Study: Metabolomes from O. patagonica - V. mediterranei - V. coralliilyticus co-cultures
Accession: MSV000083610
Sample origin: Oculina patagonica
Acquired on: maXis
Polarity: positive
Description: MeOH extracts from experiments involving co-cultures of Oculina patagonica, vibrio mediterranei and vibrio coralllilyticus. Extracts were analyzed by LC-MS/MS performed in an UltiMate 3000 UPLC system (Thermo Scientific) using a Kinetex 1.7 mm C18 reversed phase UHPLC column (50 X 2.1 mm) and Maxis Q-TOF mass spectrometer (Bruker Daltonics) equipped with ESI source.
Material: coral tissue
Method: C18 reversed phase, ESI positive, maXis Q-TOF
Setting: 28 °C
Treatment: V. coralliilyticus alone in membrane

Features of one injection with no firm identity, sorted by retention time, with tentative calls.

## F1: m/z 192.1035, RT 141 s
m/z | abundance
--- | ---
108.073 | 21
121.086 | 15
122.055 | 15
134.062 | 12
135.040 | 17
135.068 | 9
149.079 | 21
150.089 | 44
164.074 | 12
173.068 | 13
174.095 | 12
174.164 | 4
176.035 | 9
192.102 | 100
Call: Ion formula C11H14NO2+; adduct and structure open. This scan alone may not settle the call. Much of the strong signal is not assigned to this ion.

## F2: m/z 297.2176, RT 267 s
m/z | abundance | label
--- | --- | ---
153.140 | 10 | C9H17N2+
177.093 | 10 | 
178.132 | 9 | 
179.124 | 6 | 
191.172 | 9 | 
192.007 | 12 | 
194.860 | 6 | 
195.150 | 100 | C11H19N2O+
196.158 | 10 | 
214.165 | 8 | 
229.044 | 11 | 
239.094 | 8 | 
240.100 | 10 | 
247.085 | 7 | 
247.235 | 13 | 
255.880 | 7 | 
268.190 | 4 | C15H26NO3+
278.905 | 10 | 
279.216 | 15 | 
280.211 | 11 | 
295.190 | 7 | 
Call: C16H29N2O3+; most likely C16H28N2O3 as [M+H]+. No structure assigned. This scan alone may not settle the call.

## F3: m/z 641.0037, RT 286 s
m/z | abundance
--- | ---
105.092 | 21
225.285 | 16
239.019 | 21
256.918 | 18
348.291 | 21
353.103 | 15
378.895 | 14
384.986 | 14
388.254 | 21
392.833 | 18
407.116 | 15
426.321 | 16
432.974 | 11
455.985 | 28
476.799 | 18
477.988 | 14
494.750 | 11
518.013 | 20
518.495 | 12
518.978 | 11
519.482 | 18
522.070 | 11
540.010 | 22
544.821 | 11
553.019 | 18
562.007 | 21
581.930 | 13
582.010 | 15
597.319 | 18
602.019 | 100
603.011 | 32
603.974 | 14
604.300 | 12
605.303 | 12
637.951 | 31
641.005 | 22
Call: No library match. No formula scored well. Losses from the precursor: C3H9N to 581.930. By mass alone: 105.092 C5H13O2+.
